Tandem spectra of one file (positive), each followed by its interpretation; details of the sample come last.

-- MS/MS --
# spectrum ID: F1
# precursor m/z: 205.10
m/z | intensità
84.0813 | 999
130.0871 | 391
Likely inorganic or metal-containing ion. This scan alone may not settle the call. Eluted at 64 s.

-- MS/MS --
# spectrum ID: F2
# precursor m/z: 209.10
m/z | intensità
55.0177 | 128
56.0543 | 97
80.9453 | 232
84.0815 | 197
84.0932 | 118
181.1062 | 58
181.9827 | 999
Likely inorganic or metal-containing ion. This scan alone may not settle the call. Eluted at 64 s.

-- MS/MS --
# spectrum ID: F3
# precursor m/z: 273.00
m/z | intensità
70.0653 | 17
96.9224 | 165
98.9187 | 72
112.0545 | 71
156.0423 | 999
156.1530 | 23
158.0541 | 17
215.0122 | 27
Likely inorganic or metal-containing ion. This scan alone may not settle the call. Eluted at 65 s.

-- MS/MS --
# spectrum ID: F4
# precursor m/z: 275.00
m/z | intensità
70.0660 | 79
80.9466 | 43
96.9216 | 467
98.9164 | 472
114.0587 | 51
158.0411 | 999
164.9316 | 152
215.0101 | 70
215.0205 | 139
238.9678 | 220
Likely inorganic or metal-containing ion. Eluted at 65 s.

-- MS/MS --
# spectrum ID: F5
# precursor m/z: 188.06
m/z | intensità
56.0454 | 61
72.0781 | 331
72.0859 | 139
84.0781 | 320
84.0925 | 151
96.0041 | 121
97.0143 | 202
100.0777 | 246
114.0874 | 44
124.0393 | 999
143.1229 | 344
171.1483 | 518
Likely inorganic or metal-containing ion. This scan alone may not settle the call. Eluted at 65 s.

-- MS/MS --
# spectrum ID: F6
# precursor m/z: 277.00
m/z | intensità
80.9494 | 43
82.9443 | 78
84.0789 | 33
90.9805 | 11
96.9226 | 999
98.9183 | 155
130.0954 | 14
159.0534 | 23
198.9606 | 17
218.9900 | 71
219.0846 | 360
Likely inorganic or metal-containing ion. Eluted at 64 s.

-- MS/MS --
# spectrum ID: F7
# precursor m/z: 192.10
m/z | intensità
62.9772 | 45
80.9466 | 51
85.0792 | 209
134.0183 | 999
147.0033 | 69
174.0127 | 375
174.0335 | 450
Likely inorganic or metal-containing ion. This scan alone may not settle the call. Eluted at 63 s.

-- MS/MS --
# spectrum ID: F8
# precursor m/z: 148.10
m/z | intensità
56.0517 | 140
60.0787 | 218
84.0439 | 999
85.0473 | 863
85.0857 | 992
Likely inorganic or metal-containing ion. This scan alone may not settle the call. Eluted at 63 s.

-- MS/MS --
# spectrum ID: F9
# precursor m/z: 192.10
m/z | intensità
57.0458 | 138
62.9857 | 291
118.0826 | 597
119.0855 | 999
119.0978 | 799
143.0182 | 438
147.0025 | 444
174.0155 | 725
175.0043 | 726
Likely inorganic or metal-containing ion. This scan alone may not settle the call. Eluted at 66 s.

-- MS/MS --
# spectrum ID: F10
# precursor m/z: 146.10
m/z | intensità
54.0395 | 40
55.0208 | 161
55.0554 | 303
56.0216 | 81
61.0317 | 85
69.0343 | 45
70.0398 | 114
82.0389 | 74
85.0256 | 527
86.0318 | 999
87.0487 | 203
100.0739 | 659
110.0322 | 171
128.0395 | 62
Likely inorganic or metal-containing ion. This scan alone may not settle the call. Eluted at 66 s.

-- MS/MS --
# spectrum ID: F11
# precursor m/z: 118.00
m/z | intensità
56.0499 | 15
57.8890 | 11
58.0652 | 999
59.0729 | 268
Likely inorganic or metal-containing ion. This scan alone may not settle the call. Eluted at 64 s.

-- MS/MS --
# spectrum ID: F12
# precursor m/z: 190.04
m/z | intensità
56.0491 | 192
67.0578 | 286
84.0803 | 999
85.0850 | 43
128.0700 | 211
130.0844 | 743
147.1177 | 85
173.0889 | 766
Likely inorganic or metal-containing ion. This scan alone may not settle the call. Eluted at 65 s.

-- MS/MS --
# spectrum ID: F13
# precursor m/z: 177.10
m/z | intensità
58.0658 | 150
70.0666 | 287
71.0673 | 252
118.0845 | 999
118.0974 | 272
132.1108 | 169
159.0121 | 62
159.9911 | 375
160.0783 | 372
Likely inorganic or metal-containing ion. This scan alone may not settle the call. Eluted at 64 s.

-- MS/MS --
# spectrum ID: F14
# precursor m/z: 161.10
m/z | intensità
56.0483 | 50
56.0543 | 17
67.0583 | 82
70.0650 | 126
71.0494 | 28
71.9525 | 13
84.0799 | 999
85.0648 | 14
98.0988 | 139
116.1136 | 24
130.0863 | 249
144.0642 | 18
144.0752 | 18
Likely inorganic or metal-containing ion. This scan alone may not settle the call. Eluted at 64 s.

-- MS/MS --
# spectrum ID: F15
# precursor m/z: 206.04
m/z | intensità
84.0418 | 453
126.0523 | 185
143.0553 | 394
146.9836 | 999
Likely inorganic or metal-containing ion. This scan alone may not settle the call. Eluted at 65 s.

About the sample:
Sample origin: Mus musculus
Instrument: ABI Sciex 5600 TripleTOF
Study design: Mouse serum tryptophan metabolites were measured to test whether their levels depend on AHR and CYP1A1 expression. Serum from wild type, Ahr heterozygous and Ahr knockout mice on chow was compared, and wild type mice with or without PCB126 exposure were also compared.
Treatment: none (chow diet)
Material: serum
Genotype: Ahr heterozygous (Ahr+/-)
Sample: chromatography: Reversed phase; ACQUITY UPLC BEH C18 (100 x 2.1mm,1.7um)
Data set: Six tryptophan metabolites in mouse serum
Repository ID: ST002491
